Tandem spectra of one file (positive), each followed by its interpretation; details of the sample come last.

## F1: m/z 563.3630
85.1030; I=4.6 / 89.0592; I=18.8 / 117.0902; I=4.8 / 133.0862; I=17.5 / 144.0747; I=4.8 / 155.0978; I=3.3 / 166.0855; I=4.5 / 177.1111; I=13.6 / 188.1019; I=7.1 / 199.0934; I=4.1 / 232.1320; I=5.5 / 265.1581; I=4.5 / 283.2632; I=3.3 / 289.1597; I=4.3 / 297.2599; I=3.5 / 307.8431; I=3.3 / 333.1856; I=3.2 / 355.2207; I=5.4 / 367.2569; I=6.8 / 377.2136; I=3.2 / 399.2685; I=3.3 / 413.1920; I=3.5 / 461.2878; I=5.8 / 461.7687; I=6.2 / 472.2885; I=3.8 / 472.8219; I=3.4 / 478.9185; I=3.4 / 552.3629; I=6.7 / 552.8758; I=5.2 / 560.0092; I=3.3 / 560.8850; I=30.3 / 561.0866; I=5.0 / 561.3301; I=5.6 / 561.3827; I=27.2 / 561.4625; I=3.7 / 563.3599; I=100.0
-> Small ions: 117.0902 C6H13O2+, 89.0592 C4H9O2+. Eluted at 6.8 min.

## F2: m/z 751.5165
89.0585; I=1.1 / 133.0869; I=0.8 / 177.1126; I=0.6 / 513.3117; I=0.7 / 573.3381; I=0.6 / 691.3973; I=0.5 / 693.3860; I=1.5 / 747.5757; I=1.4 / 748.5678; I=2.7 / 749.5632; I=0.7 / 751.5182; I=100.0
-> Ion formula C37H76NaO13+; adduct and structure open. This ion alone may not settle the call. Eluted at 6.9 min.

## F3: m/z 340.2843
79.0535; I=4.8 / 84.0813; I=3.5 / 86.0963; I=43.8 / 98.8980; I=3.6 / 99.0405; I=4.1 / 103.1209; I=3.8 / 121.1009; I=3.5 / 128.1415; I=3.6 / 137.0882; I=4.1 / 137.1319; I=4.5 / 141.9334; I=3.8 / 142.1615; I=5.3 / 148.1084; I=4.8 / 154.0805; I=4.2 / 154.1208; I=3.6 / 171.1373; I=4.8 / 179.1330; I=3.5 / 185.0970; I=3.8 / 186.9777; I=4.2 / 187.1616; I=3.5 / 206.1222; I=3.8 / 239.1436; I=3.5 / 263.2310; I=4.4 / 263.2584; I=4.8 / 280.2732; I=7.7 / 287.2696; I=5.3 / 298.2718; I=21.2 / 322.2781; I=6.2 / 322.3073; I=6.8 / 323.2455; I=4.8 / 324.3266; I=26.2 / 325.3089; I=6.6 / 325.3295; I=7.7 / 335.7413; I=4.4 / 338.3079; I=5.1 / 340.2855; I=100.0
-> Ion formula C20H38NO3+; adduct and structure open. Eluted at 6.8 min.

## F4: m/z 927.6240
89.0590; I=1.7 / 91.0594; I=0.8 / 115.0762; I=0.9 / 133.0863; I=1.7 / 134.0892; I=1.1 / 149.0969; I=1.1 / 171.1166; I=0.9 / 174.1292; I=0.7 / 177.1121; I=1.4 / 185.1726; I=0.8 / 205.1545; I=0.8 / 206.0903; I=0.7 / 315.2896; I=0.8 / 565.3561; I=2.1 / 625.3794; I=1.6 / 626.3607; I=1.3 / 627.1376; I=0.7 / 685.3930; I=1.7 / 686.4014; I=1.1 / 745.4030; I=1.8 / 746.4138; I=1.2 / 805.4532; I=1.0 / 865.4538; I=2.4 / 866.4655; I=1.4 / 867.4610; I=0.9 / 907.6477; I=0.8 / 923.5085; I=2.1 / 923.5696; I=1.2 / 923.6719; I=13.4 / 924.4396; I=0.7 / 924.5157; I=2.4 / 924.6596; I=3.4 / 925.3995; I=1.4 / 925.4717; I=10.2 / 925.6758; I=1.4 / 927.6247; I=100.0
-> Small ions: 171.1166 C13H15+, 89.0590 C4H9O2+. Eluted at 6.9 min.

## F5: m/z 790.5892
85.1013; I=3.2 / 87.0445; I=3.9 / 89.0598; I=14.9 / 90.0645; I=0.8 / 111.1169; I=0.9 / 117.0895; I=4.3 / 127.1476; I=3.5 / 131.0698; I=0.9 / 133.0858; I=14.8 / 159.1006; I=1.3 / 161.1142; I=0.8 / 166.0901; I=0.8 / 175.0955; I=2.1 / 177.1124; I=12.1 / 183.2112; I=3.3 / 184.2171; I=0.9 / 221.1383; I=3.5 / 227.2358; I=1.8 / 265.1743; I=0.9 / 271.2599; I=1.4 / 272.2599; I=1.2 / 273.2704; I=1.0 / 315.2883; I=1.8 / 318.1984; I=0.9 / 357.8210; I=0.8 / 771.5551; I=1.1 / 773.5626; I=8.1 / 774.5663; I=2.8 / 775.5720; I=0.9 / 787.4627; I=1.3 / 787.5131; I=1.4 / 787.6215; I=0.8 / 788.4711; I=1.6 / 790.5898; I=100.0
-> Ion C39H84NO14+, likely [M+NH4]+ of C39H80O14; structure open. Class: Organooxygen compounds. Eluted at 6.9 min.
Peak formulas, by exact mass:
85.1013 C6H13+
87.0445 C4H7O2+
89.0598 C4H9O2+
111.1169 C8H15+
127.1476 C9H19+
131.0698 C6H11O3+
133.0858 C6H13O3+
159.1006 C8H15O3+
175.0955 C8H15O4+
177.1124 C8H17O4+
183.2112 C13H27+
221.1383 C10H21O5+
227.2358 C15H31O+
315.2883 C19H39O3+
790.5898 C39H84NO14+ precursor
Ranked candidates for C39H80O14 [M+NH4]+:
CCCCCCCCCCCCCOCCOCCOCCOCCOCCOCCOCCOCCOCCOCCOCCOCCOCCO, p=0.37
CC(C)CCCCCCCCCCOCCOCCOCCOCCOCCOCCOCCOCCOCCOCCOCCOCCOCCO, p=0.06
none of these, p=0.57

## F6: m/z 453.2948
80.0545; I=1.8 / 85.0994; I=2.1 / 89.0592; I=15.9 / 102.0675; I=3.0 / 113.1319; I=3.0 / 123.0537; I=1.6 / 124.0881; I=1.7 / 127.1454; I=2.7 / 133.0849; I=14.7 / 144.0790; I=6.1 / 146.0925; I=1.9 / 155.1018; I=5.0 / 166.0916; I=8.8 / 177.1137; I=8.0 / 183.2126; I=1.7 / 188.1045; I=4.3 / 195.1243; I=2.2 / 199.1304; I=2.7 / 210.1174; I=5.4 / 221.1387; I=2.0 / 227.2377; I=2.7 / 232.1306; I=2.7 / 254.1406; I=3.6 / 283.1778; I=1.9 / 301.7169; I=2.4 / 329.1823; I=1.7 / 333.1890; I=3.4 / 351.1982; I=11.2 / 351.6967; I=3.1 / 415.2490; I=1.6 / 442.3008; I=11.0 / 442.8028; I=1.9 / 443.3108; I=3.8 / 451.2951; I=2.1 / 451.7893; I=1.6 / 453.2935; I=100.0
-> Small ions: 146.0925 C5H12N3O2+, 113.1319 C8H17+, 89.0592 C4H9O2+. Eluted at 6.9 min.

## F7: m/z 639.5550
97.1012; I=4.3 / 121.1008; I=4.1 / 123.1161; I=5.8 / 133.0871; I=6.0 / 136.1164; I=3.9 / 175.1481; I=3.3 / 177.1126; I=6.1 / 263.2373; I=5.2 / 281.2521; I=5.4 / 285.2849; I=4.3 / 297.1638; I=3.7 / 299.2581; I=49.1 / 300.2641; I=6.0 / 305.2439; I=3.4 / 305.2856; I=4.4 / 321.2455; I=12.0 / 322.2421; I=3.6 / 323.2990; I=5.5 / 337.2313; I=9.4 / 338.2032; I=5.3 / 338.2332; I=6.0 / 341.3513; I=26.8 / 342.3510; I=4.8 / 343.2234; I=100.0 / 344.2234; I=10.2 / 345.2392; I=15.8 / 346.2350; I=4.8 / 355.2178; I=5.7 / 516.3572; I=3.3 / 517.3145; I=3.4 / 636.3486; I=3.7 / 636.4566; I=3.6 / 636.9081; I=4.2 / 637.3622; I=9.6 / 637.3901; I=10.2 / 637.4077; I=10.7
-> Best ion formula, uncertain: C39H75O6+. A better scan would help confirm this. Eluted at 6.7 min.

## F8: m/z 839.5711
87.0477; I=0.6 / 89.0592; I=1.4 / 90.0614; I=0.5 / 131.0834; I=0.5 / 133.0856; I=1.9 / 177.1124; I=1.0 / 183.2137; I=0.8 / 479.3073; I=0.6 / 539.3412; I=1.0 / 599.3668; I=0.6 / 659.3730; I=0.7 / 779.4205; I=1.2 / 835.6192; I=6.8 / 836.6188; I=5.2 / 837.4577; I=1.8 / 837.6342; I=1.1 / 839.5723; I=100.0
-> Best ion formula, uncertain: C41H84NaO15+. This ion alone may not settle the call. Eluted at 6.9 min.

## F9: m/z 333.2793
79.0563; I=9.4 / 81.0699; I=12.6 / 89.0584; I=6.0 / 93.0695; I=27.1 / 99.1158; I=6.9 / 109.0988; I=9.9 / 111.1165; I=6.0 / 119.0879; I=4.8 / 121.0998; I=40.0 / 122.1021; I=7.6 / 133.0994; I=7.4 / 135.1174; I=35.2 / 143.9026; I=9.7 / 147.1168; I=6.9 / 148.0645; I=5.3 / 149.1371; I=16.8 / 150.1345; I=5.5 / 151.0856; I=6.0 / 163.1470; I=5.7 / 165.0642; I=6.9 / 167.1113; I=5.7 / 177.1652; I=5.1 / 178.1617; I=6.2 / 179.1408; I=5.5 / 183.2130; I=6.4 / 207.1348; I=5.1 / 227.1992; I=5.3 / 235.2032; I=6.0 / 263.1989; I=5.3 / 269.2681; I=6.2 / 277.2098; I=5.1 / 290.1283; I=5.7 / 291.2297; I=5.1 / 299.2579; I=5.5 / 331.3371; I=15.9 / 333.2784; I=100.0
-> Ion C22H37O2+, likely [M+H]+ of C22H36O2; structure open. Eluted at 6.8 min.

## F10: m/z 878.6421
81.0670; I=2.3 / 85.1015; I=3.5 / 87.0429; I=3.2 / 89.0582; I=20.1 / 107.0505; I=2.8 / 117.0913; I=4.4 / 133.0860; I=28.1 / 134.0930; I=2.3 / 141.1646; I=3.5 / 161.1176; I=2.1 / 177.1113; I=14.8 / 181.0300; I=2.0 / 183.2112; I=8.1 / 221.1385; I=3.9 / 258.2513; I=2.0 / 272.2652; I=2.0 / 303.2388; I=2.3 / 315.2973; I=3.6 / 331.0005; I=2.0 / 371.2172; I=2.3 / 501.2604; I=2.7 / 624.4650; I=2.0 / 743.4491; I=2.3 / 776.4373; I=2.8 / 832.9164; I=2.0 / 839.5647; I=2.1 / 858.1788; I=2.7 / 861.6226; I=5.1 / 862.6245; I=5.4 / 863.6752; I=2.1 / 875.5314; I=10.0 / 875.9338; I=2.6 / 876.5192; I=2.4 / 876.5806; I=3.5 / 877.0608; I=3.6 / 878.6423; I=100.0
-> Best ion formula, uncertain: C43H92NO16+. Eluted at 6.9 min.
Peak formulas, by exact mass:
85.1015 C6H13+
87.0429 C4H7O2+
117.0913 C6H13O2+
133.0860 C6H13O3+
161.1176 C8H17O3+
177.1113 C8H17O4+
183.2112 C13H27+
221.1385 C10H21O5+
878.6423 C43H92NO16+ precursor
Ranked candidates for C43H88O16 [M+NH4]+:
CCCCCCCCCCCCCOCCOCCOCCOCCOCCOCCOCCOCCOCCOCCOCCOCCOCCOCCOCCO, p=0.22
none of these, p=0.78

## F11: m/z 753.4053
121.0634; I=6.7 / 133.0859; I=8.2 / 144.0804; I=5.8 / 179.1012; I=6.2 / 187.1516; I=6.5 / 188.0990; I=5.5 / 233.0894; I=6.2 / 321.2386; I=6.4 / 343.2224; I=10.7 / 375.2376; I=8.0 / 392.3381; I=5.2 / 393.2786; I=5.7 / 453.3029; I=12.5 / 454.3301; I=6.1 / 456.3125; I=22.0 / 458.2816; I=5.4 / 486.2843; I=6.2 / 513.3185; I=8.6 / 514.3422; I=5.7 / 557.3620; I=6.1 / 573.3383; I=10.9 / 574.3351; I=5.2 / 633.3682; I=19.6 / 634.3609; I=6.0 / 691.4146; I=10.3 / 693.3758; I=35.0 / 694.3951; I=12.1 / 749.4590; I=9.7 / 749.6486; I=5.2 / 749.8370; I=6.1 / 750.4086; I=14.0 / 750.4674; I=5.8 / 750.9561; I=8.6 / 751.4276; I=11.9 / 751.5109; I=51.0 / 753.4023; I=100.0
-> Small ions: 144.0804 C10H10N+, 133.0859 C6H13O3+. Eluted at 6.8 min.

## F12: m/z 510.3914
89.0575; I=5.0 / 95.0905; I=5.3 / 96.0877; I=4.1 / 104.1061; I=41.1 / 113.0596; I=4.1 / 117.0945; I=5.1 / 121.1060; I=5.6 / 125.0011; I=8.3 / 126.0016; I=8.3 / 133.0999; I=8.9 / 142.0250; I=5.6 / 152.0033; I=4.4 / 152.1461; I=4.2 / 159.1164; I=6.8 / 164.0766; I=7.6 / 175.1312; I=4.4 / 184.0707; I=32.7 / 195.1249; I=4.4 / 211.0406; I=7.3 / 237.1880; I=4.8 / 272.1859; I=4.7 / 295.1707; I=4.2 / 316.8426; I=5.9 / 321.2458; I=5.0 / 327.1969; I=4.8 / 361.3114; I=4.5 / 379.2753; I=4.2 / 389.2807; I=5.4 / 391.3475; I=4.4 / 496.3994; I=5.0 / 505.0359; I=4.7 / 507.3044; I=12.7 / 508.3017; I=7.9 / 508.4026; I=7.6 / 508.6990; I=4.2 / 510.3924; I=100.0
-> Ion C26H57NO6P+, likely [M+H]+ of C26H56NO6P; structure open. Eluted at 6.7 min.

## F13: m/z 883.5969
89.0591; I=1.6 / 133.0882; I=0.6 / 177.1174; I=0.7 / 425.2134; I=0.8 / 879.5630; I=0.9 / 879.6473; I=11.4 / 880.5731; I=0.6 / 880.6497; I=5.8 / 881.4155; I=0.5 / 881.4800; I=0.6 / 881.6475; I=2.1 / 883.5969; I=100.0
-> Best ion formula, uncertain: C43H88NaO16+. This ion alone may not settle the call. Eluted at 6.9 min.

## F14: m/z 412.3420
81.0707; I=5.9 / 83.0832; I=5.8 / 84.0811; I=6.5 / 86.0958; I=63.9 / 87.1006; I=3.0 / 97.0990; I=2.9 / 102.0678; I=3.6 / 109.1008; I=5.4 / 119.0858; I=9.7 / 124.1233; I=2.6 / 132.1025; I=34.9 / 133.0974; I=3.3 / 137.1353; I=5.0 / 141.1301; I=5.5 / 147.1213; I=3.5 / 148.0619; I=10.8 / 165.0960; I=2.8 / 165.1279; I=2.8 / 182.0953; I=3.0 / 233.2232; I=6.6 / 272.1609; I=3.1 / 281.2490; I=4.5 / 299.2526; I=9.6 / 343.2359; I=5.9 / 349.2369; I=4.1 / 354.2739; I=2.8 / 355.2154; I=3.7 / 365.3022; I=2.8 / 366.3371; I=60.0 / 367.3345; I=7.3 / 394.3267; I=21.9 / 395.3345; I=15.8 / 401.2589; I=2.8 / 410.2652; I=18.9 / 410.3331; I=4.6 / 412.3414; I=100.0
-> Ion formula C24H46NO4+; adduct and structure open. A better scan would help confirm this. Eluted at 6.8 min.

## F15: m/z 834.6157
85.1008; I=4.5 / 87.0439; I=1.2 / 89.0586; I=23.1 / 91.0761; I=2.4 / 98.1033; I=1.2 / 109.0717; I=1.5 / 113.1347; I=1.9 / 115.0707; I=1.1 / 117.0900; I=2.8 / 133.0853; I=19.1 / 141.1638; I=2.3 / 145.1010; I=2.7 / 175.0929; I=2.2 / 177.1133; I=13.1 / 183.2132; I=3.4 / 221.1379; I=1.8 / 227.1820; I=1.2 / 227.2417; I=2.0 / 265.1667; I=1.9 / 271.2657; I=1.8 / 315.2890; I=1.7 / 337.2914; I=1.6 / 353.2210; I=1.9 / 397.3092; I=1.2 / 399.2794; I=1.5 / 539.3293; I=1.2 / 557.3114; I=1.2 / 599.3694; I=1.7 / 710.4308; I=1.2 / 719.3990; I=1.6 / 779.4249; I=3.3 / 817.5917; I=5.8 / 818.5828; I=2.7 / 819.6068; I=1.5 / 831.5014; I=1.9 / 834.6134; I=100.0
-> Ion C41H88NO15+, likely [M+NH4]+ of C41H84O15; structure open. A better scan would help confirm this. Eluted at 6.9 min.
Peak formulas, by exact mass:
85.1008 C6H13+
87.0439 C4H7O2+
89.0586 C4H9O2+
117.0900 C6H13O2+
133.0853 C6H13O3+
141.1638 C10H21+
145.1010 C11H13+
221.1379 C10H21O5+
315.2890 C19H39O3+
397.3092 C27H41O2+
818.5828 C40H84NO15+ loss of CH4
834.6134 C41H88NO15+ precursor
Ranked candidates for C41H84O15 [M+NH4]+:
CCCCCCCCCCCCCOCCOCCOCCOCCOCCOCCOCCOCCOCCOCCOCCOCCOCCOCCO, p=0.27
none of these, p=0.73

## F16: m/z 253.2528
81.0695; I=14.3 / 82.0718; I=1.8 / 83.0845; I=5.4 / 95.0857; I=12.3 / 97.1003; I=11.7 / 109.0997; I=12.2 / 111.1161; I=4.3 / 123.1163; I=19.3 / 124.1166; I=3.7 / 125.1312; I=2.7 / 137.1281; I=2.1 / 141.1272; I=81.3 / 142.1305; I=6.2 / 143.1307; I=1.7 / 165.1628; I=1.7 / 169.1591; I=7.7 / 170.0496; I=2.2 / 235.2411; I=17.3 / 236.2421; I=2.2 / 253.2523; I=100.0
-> Ion C17H33O+, likely [M+H]+ of C17H32O; structure open. Eluted at 6.7 min.
Peak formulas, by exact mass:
81.0695 C6H9+ loss of C11H24O
83.0845 C6H11+ loss of C11H22O
95.0857 C7H11+ loss of C10H22O
97.1003 C7H13+ loss of C10H20O
111.1161 C8H15+ loss of C9H18O
123.1163 C9H15+ loss of C8H18O
141.1272 C9H17O+ loss of C8H16
169.1591 C11H21O+ loss of C6H12
235.2411 C17H31+ loss of H2O
253.2523 C17H33O+ precursor

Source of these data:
Organism: Homo sapiens
Instrument: maXis
Study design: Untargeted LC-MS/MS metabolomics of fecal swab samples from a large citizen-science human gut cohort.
Clinical group: unhealthy (not otherwise specified)
Extract: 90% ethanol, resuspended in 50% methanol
Material: feces
Dataset: AmericanGut3K dataset
